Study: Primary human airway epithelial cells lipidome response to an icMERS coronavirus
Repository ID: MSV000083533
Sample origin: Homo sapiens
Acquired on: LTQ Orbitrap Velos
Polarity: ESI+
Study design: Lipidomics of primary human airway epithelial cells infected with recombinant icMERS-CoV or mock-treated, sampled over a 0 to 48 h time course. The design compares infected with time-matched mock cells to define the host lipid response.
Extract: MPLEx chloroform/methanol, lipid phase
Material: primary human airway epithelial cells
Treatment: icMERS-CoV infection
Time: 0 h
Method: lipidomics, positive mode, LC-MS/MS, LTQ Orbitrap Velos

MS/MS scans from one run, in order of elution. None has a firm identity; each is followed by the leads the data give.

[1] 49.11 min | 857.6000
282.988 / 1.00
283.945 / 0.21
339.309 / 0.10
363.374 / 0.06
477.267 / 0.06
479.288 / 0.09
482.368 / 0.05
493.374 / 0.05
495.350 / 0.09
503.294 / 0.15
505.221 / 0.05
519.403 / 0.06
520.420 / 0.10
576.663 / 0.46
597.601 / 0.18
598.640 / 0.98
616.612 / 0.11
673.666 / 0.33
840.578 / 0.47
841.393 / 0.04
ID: Ion formula probably C46H86N2O10P+.

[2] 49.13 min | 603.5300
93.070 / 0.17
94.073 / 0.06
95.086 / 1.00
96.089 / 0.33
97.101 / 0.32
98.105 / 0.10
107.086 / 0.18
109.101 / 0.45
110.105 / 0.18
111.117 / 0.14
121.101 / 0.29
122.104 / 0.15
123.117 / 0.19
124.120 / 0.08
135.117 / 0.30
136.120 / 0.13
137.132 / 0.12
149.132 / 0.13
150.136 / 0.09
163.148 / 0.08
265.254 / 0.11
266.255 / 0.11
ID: Small ions: 163.148 C12H19+, 149.132 C11H17+, 137.132 C10H17+, 135.117 C10H15+, 123.117 C9H15+, 121.101 C9H13+, 111.117 C8H15+, 109.101 C8H13+, 107.086 C8H11+, 97.101 C7H13+, 95.086 C7H11+, 93.070 C7H9+.

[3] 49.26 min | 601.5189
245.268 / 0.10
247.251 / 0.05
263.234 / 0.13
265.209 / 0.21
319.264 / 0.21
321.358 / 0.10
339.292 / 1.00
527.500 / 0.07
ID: Ion formula probably C39H69O4+. A better scan would help confirm this.

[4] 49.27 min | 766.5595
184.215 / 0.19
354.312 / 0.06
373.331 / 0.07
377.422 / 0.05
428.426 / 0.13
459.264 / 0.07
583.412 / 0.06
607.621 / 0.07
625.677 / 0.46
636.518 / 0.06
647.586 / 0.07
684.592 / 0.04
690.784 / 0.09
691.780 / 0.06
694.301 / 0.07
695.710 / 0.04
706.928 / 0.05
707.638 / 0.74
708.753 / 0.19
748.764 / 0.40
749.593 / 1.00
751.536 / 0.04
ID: Ion formula probably C40H81NO10P+. A better scan would help confirm this. Some main peaks are unassigned, so the spectrum may be mixed.

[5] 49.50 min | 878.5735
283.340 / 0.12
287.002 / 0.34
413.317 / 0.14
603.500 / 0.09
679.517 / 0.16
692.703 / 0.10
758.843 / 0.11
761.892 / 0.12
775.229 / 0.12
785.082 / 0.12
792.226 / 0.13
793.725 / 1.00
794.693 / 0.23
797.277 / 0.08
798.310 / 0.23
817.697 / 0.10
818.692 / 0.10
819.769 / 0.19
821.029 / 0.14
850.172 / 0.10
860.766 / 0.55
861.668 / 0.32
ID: Ion formula probably C45H85NO13P+. Some main peaks are unassigned, so the spectrum may be mixed.

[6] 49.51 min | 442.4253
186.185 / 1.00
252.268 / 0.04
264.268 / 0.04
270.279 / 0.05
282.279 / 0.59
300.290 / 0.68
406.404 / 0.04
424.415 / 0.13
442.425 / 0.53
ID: Probably Cer 27:0;O2, C27H55NO3, as [M+H]+.
Fragment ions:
  m/z 186.185 C11H24NO+
  m/z 252.268 C17H34N+
  m/z 270.279 C17H36NO+
  m/z 282.279 C18H36NO+
  m/z 300.290 C18H38NO2+
  m/z 406.404 C27H52NO+ (2 H2O lost)
  m/z 424.415 C27H54NO2+ (H2O lost)
  m/z 442.425 C27H56NO3+ precursor

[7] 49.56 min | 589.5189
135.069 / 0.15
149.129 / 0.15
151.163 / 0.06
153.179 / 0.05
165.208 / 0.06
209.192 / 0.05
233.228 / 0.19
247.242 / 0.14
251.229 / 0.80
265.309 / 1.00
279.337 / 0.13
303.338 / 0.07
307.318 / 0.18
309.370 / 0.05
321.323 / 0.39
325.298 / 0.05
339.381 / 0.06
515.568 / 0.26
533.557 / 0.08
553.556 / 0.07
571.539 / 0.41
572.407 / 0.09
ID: Composition C38H69O4+; not identified further. A better scan would help confirm this. Some main peaks are unassigned, so the spectrum may be mixed.

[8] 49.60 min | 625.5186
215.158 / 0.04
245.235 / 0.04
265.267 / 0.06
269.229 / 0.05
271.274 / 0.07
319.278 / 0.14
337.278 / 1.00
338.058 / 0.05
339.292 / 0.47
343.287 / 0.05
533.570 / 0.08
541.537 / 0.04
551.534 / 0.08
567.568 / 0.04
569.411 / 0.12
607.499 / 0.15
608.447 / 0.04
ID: Ion formula probably C41H69O4+. A better scan would help confirm this. Some main peaks are unassigned, so the spectrum may be mixed.

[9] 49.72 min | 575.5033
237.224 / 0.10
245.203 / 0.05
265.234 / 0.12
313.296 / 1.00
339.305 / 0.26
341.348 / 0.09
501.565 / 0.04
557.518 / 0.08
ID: Composition C37H67O4+; not identified further. A better scan would help confirm this. Some main peaks are unassigned, so the spectrum may be mixed.

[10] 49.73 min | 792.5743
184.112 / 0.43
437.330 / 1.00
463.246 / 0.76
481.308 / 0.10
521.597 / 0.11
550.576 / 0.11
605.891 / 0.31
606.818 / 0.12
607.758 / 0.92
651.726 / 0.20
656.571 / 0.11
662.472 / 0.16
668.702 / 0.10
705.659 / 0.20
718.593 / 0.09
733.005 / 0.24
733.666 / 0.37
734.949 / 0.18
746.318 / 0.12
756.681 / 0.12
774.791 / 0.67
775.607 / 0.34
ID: Ion formula probably C42H83NO10P+. Some main peaks are unassigned, so the spectrum may be mixed.

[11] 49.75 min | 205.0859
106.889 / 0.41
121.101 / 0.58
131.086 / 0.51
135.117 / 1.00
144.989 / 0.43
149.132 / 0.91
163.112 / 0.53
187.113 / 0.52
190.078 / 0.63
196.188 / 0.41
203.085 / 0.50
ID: Ion formula probably C12H13O3+. A better scan would help confirm this.

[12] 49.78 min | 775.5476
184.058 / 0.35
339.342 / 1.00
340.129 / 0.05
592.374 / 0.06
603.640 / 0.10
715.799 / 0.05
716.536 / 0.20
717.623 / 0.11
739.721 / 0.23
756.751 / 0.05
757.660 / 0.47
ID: Ion formula probably C42H80O10P+. A better scan would help confirm this. Some main peaks are unassigned, so the spectrum may be mixed.

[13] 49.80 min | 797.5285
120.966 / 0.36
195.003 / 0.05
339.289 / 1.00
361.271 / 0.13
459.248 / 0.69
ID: Ion formula probably C42H79NaO10P+.
Fragment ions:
  m/z 195.003 C3H9NaO6P+
  m/z 339.289 C21H39O3+

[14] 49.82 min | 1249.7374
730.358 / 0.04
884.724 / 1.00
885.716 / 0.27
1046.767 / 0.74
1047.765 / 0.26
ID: Tentatively CCCCCCCCCCCCCC=CC(O)C(COC1OC(CO)C(OC2OC(CO)C(OC3OC(CO)C(O)C(O)C3NC(C)=O)C(OC3OC(CO)C(O)C(O)C3O)C2O)C(O)C1O)NC(=O)CCCCCCCCCCCCCCC or a related isomer (C60H110N2O23, [M+Na]+). Likely class: Sphingolipids. A better scan would help confirm this.

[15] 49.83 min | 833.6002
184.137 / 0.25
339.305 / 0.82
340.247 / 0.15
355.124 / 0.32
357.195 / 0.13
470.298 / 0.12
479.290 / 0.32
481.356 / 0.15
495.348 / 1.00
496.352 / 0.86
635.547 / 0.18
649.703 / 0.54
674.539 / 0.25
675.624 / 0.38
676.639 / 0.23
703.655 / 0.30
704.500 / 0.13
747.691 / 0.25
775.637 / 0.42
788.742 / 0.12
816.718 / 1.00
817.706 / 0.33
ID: Ion formula probably C44H86N2O10P+. Another ion of the same compound would help confirm this.
Fragment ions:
  m/z 339.305 C25H39+
  m/z 340.247 C19H34NO4+
  m/z 479.290 C22H44N2O7P+
  m/z 481.356 C27H50N2O3P+
  m/z 495.348 C28H50NO4P+•
  m/z 496.352 C28H51NO4P+
  m/z 675.624 C39H83N2O6+
  m/z 704.500 C41H71NO6P+

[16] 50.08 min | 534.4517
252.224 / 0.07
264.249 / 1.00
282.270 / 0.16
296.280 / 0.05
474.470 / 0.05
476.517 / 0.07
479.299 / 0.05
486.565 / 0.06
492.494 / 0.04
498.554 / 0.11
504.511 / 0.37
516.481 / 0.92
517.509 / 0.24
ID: Ion formula probably C33H60NO4+. Some main peaks are unassigned, so the spectrum may be mixed.

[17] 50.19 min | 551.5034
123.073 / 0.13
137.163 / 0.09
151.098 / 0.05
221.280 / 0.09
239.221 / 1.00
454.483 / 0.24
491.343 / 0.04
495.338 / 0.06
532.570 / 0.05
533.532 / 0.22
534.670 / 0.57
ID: Ion formula probably C36H63N4+.

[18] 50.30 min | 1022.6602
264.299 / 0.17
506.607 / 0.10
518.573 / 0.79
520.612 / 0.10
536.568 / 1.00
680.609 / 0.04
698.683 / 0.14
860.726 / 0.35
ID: Ion formula probably C52H96NO18+. A better scan would help confirm this. Some main peaks are unassigned, so the spectrum may be mixed.

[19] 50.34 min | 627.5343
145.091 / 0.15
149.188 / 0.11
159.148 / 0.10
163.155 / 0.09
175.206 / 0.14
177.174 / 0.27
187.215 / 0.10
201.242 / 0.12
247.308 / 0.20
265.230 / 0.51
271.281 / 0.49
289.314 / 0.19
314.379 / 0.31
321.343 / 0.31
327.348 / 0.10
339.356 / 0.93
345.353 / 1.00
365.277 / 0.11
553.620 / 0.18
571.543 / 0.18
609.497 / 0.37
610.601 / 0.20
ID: Composition C41H71O4+; not identified further. A better scan would help confirm this. Some main peaks are unassigned, so the spectrum may be mixed.

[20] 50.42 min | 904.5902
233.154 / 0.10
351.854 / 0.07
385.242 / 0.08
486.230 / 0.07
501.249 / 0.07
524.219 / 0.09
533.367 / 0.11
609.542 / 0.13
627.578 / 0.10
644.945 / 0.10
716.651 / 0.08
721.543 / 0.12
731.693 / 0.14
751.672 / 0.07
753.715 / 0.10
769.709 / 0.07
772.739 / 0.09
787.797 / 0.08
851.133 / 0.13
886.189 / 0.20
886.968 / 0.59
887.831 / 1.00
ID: Ion formula probably C47H87NO13P+. Some main peaks are unassigned, so the spectrum may be mixed.

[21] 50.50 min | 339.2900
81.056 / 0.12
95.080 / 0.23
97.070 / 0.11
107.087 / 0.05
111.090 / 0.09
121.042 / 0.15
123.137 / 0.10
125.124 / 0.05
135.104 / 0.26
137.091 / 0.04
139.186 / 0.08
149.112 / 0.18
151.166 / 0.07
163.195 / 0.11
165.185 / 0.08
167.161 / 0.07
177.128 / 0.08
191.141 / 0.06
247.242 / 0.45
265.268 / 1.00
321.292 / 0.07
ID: Ion formula probably C21H39O3+. A better scan would help confirm this. Some main peaks are unassigned, so the spectrum may be mixed.

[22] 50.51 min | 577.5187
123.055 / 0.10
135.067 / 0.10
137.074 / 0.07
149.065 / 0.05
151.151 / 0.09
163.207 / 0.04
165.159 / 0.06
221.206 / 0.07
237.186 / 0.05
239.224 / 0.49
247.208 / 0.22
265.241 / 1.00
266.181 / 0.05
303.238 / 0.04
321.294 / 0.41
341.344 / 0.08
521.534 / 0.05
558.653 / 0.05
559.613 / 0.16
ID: Composition C37H69O4+; not identified further. A better scan would help confirm this. Some main peaks are unassigned, so the spectrum may be mixed.
